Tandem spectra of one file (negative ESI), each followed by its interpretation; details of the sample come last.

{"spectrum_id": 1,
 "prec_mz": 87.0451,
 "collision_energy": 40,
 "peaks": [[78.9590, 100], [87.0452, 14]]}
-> Tentative composition C4H7O2-. Some main peaks are unassigned, so the spectrum may be mixed. tR 17.4 min.

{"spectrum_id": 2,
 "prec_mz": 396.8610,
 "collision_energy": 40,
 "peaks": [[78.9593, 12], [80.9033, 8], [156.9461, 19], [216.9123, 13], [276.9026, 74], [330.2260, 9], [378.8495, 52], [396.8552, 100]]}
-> Likely inorganic or metal-containing ion. Confidence 0.80. tR 17.5 min.

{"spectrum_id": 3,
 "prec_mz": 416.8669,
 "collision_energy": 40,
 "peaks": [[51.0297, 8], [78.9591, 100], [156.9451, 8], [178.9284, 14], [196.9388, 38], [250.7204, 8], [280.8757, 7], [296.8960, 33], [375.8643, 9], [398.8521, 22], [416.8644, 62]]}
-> Likely inorganic or metal-containing ion. Confidence 0.80. tR 17.4 min.

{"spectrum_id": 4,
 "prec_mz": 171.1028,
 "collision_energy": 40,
 "peaks": [[56.0749, 9], [59.0136, 12, "C2H3O2- loss of C7H12O"], [96.9600, 23], [127.0768, 45, "C7H11O2- loss of C2H4O"], [127.0853, 9], [127.1124, 20, "C8H15O- loss of CO2"], [153.0916, 14, "C9H13O2- loss of H2O"], [171.1037, 100, "C9H15O3- (precursor)"]]}
-> Tentative composition C9H15O3-. Confidence 0.90. The spectrum may be mixed. tR 17.5 min.

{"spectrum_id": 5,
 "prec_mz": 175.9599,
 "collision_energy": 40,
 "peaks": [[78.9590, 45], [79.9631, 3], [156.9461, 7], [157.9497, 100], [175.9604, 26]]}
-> Likely inorganic or metal-containing ion. Confidence 0.80. tR 17.4 min.

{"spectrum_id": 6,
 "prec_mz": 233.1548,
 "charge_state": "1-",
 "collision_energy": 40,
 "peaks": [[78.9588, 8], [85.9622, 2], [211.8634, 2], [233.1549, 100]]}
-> Tentative composition C15H21O2-. tR 17.5 min.

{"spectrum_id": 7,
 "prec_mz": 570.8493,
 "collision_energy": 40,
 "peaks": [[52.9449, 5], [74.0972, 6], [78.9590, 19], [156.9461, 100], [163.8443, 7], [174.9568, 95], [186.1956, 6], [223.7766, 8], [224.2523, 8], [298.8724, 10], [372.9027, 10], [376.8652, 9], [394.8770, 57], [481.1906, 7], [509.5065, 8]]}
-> Likely inorganic or metal-containing ion. Confidence 0.80. tR 17.4 min.

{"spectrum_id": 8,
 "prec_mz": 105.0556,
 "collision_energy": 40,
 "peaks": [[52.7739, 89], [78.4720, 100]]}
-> Tentative composition C4H9O3-. This ion alone may not settle the call. Some main peaks are unassigned, so the spectrum may be mixed. tR 17.5 min.

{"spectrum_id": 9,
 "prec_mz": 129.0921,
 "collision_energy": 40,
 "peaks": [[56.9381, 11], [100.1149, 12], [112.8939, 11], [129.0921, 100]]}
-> Tentative composition C7H13O2-. tR 17.5 min.

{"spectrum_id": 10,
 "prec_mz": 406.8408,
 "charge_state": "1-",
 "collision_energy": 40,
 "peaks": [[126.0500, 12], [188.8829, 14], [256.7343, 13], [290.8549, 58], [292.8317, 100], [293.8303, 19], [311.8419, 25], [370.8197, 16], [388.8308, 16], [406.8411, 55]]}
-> Likely inorganic or metal-containing ion. Confidence 0.80. tR 17.4 min.

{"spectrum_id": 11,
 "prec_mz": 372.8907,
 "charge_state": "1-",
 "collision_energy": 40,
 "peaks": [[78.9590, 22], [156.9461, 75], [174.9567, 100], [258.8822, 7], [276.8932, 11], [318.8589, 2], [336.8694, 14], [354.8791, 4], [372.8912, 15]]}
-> Likely inorganic or metal-containing ion. Confidence 0.80. The spectrum may be mixed. tR 17.5 min.

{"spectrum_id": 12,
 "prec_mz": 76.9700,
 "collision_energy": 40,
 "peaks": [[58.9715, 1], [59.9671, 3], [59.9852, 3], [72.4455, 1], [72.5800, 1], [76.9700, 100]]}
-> Likely inorganic or metal-containing ion. Confidence 0.80. tR 17.4 min.

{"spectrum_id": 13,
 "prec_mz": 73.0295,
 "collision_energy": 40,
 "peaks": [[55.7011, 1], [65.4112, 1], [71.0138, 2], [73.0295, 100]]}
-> Composition C3H5O2-; not identified further. Possibly formed in the source. tR 17.5 min.

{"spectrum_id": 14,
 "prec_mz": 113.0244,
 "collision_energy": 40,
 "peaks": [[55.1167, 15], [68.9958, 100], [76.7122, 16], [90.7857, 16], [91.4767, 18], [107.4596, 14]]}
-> Tentative composition C5H5O3-. A better scan would help confirm this. Some main peaks are unassigned, so the spectrum may be mixed. The spectrum may be mixed. tR 17.4 min.

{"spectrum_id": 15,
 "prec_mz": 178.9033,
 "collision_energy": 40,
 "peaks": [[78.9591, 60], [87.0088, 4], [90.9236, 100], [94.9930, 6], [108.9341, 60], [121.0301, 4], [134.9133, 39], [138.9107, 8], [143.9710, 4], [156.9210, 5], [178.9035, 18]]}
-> Likely inorganic or metal-containing ion. Confidence 0.80. tR 17.4 min.

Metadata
MS platform: Thermo Q Exactive HF-X Orbitrap
Method: negative ion data-dependent MS/MS
Run type: pooled QC
Run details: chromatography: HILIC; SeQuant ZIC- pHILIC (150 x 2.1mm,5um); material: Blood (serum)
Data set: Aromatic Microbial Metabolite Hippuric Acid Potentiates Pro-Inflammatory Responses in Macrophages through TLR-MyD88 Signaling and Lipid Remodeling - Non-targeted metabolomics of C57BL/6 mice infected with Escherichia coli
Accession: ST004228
